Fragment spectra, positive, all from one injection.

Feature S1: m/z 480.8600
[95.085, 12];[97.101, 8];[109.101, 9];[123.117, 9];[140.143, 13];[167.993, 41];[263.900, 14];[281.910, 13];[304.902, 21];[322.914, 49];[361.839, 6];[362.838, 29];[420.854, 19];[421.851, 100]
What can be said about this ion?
Likely inorganic or metal-containing ion. Confidence 0.80. RT 81.3 min.

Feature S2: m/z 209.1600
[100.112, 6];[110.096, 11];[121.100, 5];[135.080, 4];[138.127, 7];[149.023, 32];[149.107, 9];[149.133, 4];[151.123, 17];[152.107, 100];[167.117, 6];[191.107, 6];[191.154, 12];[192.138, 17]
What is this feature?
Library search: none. No confident formula. RT 81.4 min.

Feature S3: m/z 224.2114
[98.096, 14] <C6H12N+>;[100.112, 8] <C6H14N+>;[110.096, 10] <C7H12N+>;[112.112, 9] <C7H14N+>;[124.112, 11] <C8H14N+>;[125.107, 20] <C7H13N2+ loss of C6H13N>;[138.127, 11] <C9H16N+ loss of C4H10N2>;[152.143, 11] <C10H18N+ loss of C3H8N2>;[164.106, 14];[164.143, 100] <C11H18N+ loss of C2H8N2>;[167.154, 49] <C10H19N2+ loss of C3H7N>;[181.169, 10] <C11H21N2+ loss of C2H5N>;[182.153, 38];[207.185, 14] <C13H23N2+ loss of NH3>
What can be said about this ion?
C13H26N3+; most likely C13H25N3 as [M+H]+. No structure assigned. Confidence 0.87. RT 81.6 min.
Chance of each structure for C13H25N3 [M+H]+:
  CC(C)C1N2CC3(C)CN1CC(C)(C2)C3N, p=0.11
  other, p=0.89

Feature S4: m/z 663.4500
[439.201, 5] <C26H32O4P+>;[495.264, 67] <C30H40O4P+>;[551.327, 100] <C34H48O4P+>;[607.390, 54] <C38H56O4P+ loss of C4H8>;[663.455, 13] <C42H64O4P+ precursor>
Identity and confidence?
[M+H]+ of C42H63O4P, probably Tris(2,4-di-tert-butylphenyl)phosphate, CC(C)(C)c1ccc(OP(=O)(Oc2ccc(C(C)(C)C)cc2C(C)(C)C)Oc2ccc(C(C)(C)C)cc2C(C)(C)C)c(C(C)(C)C)c1. Confidence 0.80. RT 81.6 min.
Chance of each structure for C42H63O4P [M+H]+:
  Tris(2,4-di-tert-butylphenyl)phosphate, CC(C)(C)c1ccc(OP(=O)(Oc2ccc(C(C)(C)C)cc2C(C)(C)C)Oc2ccc(C(C)(C)C)cc2C(C)(C)C)c(C(C)(C)C)c1, p=0.80
  tris(3,5-ditert-butylphenyl) phosphate, CC(C)(C)c1cc(OP(=O)(Oc2cc(C(C)(C)C)cc(C(C)(C)C)c2)Oc2cc(C(C)(C)C)cc(C(C)(C)C)c2)cc(C(C)(C)C)c1, p=0.04
  other, p=0.16

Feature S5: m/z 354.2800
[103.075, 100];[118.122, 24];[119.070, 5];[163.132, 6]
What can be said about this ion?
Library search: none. No confident formula. Small ions: 163.132 C8H19O3+, 118.122 C6H16NO+. RT 81.7 min.

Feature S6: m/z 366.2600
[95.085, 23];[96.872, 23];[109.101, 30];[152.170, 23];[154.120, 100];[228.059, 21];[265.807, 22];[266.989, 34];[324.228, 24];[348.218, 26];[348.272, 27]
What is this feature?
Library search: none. No confident formula. Small ions: 109.101 C8H13+, 95.085 C7H11+. RT 81.7 min.

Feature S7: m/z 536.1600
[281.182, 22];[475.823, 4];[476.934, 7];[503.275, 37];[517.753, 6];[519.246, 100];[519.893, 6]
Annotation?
Likely siloxane background ion. This scan alone may not settle the call. Confidence 0.93. RT 81.8 min.

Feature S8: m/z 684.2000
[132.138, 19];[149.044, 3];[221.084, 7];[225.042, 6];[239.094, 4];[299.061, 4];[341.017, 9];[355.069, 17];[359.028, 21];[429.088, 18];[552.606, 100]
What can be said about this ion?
Likely siloxane background ion. Confidence 0.95. RT 81.9 min.

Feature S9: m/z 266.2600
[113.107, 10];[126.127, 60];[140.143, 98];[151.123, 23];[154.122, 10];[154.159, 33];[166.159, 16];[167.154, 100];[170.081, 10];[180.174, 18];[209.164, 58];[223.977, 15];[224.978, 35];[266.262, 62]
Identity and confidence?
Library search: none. No confident formula. Small ions: 167.154 C10H19N2+, 166.159 C11H20N+, 154.159 C10H20N+, 151.123 C9H15N2+, 140.143 C9H18N+, 126.127 C8H16N+, 113.107 C6H13N2+. RT 81.9 min.

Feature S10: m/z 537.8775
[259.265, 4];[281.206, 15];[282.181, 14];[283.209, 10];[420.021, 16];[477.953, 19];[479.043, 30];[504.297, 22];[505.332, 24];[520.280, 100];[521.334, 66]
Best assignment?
Likely inorganic or metal-containing ion. This scan alone may not settle the call. Confidence 0.78. RT 82.0 min.

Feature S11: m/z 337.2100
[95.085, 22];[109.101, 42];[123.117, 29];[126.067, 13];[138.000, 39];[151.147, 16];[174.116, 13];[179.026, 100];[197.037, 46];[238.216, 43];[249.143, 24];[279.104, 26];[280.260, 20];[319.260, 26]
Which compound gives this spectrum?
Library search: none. No confident formula. Small ions: 123.117 C9H15+, 109.101 C8H13+, 95.085 C7H11+. RT 82.1 min.

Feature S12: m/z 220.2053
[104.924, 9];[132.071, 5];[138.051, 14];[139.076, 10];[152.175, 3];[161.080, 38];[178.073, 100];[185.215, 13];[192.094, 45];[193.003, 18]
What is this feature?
Ion formula probably C15H26N+. This scan alone may not settle the call. Some main peaks are unassigned, so the spectrum may be mixed. RT 82.1 min.

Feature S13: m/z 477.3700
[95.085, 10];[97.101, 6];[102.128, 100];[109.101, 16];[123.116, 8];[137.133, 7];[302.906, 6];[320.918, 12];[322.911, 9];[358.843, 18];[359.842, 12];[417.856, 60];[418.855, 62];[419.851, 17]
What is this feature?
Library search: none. No confident formula. Small ions: 137.133 C10H17+, 123.116 C9H15+, 109.101 C8H13+, 102.128 C6H16N+, 97.101 C7H13+, 95.085 C7H11+. RT 82.2 min.

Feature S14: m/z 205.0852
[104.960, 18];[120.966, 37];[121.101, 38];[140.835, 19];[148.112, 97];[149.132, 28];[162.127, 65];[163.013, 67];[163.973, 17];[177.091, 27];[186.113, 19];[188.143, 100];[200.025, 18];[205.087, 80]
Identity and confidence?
Ion formula probably C12H13O3+. The call may need more than this one scan. RT 82.2 min.

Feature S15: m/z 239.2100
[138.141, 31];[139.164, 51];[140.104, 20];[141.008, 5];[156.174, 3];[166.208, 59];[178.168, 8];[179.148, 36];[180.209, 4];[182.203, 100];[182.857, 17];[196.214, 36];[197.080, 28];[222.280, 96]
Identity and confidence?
Ion formula C14H27N2O+; adduct and structure open. This scan alone may not settle the call. Some main peaks are unassigned, so the spectrum may be mixed. RT 82.2 min.

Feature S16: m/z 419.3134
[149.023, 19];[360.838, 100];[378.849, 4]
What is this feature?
C26H43O4+; most likely C26H42O4 as [M+H]+. No structure assigned. Some main peaks are unassigned, so the spectrum may be mixed. RT 82.3 min.

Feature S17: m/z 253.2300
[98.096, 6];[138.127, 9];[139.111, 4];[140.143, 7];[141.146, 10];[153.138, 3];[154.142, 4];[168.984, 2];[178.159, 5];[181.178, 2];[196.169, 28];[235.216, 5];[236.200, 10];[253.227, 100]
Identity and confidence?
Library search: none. No confident formula. RT 82.3 min.

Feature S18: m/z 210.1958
[96.081, 26] <C6H10N+>;[110.096, 16] <C7H12N+>;[113.107, 83] <C6H13N2+ loss of C6H11N>;[124.112, 14] <C8H14N+ loss of C4H10N2>;[125.095, 16];[139.130, 19];[151.123, 99] <C9H15N2+ loss of C3H9N>;[153.138, 47] <C9H17N2+ loss of C3H7N>;[154.122, 53];[154.142, 100];[168.138, 64];[169.133, 21];[193.169, 77] <C12H21N2+ loss of NH3>;[194.153, 30]
What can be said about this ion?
C12H24N3+; most likely C12H23N3 as [M+H]+. No structure assigned. This scan alone may not settle the call. Confidence 0.79. RT 82.3 min.

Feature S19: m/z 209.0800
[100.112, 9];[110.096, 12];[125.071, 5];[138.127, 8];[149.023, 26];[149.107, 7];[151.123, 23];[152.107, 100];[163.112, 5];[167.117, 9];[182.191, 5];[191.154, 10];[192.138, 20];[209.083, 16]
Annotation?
Ion formula probably C11H13O4+. This scan alone may not settle the call. RT 82.4 min.

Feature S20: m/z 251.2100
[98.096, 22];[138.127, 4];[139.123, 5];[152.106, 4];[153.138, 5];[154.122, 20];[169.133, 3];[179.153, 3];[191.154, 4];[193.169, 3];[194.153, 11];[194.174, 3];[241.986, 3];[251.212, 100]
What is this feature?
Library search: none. Tentative formulas, best first: C15H27N2O+, score 0.84. The first would be C15H26N2O as [M+H]+. If C15H27N2O+: assigned ions: 194.153 C12H20NO+, 193.169 C12H21N2+, 191.154 C12H19N2+, 179.153 C11H19N2+, 169.133 C9H17N2O+, 154.122 C9H16NO+, 153.138 C9H17N2+, 152.106 C9H14NO+, 139.123 C8H15N2+, 138.127 C9H16N+, 98.096 C6H12N+. RT 82.5 min.

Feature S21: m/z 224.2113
[98.096, 10] <C6H12N+>;[100.112, 10] <C6H14N+>;[110.096, 8] <C7H12N+>;[124.112, 7] <C8H14N+>;[125.107, 15] <C7H13N2+ loss of C6H13N>;[138.127, 10] <C9H16N+ loss of C4H10N2>;[152.143, 7] <C10H18N+ loss of C3H8N2>;[153.138, 6] <C9H17N2+ loss of C4H9N>;[164.106, 10];[164.143, 100] <C11H18N+ loss of C2H8N2>;[167.154, 39] <C10H19N2+ loss of C3H7N>;[181.169, 11] <C11H21N2+ loss of C2H5N>;[182.154, 45];[207.185, 12] <C13H23N2+ loss of NH3>
Which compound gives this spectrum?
C13H26N3+; most likely C13H25N3 as [M+H]+. No structure assigned. Confidence 0.87. RT 82.6 min.
Chance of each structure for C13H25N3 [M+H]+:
  CC(C)C1N2CC3(C)CN1CC(C)(C2)C3N, p=0.11
  other, p=0.89

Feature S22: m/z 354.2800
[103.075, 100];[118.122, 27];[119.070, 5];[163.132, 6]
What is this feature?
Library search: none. No confident formula. Small ions: 163.132 C8H19O3+, 118.122 C6H16NO+. RT 82.7 min.

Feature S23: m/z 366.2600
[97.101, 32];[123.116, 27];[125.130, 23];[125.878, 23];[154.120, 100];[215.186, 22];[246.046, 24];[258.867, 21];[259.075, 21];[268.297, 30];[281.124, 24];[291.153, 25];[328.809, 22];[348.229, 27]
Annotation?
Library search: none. No confident formula. Small ions: 123.116 C9H15+, 97.101 C7H13+. RT 82.7 min.

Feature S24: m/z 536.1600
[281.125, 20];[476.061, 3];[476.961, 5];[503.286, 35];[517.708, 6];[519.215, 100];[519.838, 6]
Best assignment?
Likely siloxane background ion. This scan alone may not settle the call. Confidence 0.93. RT 82.8 min.

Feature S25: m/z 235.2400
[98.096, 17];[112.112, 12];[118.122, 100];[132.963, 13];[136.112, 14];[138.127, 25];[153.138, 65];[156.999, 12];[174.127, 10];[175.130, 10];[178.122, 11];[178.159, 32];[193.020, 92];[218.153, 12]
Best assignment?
Possibly a dimer of the ion at 118.122. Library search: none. No confident formula. RT 82.9 min.

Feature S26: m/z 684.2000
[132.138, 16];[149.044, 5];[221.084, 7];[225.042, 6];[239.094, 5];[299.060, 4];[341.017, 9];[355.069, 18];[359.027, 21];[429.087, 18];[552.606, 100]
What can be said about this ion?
Likely siloxane background ion. Confidence 0.95. RT 83.0 min.

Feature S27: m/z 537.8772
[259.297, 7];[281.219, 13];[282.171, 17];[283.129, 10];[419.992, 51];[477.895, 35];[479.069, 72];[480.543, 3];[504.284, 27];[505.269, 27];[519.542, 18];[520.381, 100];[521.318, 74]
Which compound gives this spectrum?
Likely inorganic or metal-containing ion. This scan alone may not settle the call. Confidence 0.78. RT 83.2 min.

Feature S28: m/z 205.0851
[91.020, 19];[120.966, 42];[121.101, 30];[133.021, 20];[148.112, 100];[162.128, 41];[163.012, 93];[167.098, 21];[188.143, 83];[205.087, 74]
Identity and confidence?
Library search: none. No confident formula. Small ions: 121.101 C9H13+. RT 83.2 min.

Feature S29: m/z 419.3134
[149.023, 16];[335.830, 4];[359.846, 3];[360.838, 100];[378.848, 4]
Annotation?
C26H43O4+; most likely C26H42O4 as [M+H]+. No structure assigned. Some main peaks are unassigned, so the spectrum may be mixed. RT 83.3 min.

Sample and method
Sample origin: Homo sapiens
MS platform: LTQ Orbitrap Velos
Study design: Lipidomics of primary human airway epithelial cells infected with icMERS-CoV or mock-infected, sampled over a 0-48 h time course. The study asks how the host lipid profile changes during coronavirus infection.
Time: 24 h
Material: primary human airway epithelial cells
Method: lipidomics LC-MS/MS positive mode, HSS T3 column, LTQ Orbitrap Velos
Treatment: icMERS-CoV infection
Data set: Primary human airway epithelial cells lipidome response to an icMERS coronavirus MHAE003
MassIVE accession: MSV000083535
